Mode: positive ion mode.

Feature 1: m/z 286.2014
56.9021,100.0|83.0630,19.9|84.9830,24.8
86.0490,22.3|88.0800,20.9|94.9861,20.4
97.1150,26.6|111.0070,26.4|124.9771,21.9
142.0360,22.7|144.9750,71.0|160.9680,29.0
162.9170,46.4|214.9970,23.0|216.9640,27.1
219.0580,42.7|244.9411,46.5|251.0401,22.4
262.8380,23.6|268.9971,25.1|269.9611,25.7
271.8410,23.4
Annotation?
Tentative composition C15H28NO4+. Some main peaks are unassigned, so the spectrum may be mixed. Retention time: 256 s.

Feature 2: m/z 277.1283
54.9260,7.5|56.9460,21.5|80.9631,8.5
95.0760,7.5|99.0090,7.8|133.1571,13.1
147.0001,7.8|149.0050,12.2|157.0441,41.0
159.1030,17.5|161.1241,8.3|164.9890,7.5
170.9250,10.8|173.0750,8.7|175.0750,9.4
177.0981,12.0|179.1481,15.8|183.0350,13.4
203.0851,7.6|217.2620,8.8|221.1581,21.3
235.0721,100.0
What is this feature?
Tentative composition C12H21O7+. Some main peaks are unassigned, so the spectrum may be mixed. Retention time: 256 s.

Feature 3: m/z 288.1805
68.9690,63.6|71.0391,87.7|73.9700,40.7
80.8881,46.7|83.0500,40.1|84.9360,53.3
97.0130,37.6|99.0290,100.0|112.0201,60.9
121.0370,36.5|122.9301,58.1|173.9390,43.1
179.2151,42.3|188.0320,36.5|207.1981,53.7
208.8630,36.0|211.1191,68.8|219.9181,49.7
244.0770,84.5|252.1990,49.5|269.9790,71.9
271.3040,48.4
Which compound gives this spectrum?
Tentative composition C14H26NO5+. Some main peaks are unassigned, so the spectrum may be mixed. Retention time: 256 s.

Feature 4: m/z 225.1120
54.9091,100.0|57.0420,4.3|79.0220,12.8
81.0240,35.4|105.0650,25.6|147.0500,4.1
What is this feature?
Composition C12H17O4+; not identified further. A better scan would help confirm this. Some main peaks are unassigned, so the spectrum may be mixed. Retention time: 257 s.

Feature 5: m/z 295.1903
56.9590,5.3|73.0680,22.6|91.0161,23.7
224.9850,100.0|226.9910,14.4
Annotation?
Likely siloxane background ion. A better scan would help confirm this. Retention time: 257 s.

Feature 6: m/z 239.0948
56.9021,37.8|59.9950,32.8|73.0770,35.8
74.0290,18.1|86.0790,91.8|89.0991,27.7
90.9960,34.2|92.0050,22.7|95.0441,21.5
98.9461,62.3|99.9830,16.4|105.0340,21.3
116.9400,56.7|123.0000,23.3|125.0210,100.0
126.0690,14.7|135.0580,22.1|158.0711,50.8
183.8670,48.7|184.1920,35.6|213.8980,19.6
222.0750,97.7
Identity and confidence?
No formula scored well. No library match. Retention time: 258 s.

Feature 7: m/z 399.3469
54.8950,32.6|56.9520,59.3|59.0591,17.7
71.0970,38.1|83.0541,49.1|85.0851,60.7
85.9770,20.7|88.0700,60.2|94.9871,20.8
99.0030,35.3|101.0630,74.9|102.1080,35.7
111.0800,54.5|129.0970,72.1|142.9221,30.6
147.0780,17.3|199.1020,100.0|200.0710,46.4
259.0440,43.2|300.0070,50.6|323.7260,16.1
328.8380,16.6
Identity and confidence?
Tentative composition C24H47O4+. Some main peaks are unassigned, so the spectrum may be mixed. Retention time: 258 s.

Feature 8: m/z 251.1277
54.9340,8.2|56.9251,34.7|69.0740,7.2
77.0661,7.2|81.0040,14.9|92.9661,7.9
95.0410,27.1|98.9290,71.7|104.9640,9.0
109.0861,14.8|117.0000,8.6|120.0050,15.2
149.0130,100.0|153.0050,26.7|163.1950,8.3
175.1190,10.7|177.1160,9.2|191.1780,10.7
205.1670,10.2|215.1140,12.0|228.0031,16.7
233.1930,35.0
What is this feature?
Composition C14H19O4+; not identified further. A better scan would help confirm this. Some main peaks are unassigned, so the spectrum may be mixed. Retention time: 258 s.

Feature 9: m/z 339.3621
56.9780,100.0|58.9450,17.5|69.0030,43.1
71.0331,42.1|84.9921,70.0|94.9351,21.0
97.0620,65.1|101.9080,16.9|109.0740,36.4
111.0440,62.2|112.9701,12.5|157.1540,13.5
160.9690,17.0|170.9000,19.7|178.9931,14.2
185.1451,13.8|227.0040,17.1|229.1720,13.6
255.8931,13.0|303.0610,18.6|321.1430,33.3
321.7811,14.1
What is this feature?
No formula scored well. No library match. Retention time: 258 s.

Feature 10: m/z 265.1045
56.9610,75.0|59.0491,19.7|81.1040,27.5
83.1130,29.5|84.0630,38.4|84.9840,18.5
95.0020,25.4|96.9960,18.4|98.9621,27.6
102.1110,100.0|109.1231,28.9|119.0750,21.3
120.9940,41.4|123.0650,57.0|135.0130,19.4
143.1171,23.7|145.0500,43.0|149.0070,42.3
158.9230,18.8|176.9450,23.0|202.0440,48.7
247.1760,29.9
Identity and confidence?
No formula scored well. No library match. Retention time: 258 s.

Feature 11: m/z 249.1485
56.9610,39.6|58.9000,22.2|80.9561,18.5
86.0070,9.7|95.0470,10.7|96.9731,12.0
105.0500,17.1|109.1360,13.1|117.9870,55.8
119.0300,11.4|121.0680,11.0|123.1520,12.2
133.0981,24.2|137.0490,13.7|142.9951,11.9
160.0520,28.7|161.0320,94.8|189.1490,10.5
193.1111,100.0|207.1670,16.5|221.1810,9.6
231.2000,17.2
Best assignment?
Tentative composition C15H21O3+. Some main peaks are unassigned, so the spectrum may be mixed. Retention time: 258 s.

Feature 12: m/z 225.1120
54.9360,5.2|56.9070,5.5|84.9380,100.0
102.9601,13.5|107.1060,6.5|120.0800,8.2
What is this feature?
Composition C12H17O4+; not identified further. A better scan would help confirm this. Some main peaks are unassigned, so the spectrum may be mixed. Retention time: 259 s.

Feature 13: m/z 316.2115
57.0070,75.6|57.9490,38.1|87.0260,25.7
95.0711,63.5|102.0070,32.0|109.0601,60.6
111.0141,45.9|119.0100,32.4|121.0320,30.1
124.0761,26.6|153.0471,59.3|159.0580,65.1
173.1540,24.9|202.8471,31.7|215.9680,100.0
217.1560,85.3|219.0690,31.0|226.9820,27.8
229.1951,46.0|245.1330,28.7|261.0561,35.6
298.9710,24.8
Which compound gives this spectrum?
Tentative composition C16H30NO5+. A better scan would help confirm this. Some main peaks are unassigned, so the spectrum may be mixed. Retention time: 259 s.

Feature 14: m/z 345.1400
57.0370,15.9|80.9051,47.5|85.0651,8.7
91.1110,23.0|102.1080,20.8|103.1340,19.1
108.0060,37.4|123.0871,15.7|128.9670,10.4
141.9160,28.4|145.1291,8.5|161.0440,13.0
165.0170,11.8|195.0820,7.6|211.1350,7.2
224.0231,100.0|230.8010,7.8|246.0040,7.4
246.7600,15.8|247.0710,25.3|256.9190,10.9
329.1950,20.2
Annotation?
No formula scored well. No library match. Retention time: 260 s.

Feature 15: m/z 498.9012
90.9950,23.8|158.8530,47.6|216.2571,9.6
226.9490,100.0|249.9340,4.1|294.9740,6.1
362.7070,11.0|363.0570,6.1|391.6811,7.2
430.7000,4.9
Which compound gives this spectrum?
Likely inorganic or metal-containing ion. Retention time: 260 s.

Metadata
Sample origin: Homo sapiens
Mass spectrometer: Orbitrap Eclipse
Method: MS/MS in quadrupole linear ion trap
Material: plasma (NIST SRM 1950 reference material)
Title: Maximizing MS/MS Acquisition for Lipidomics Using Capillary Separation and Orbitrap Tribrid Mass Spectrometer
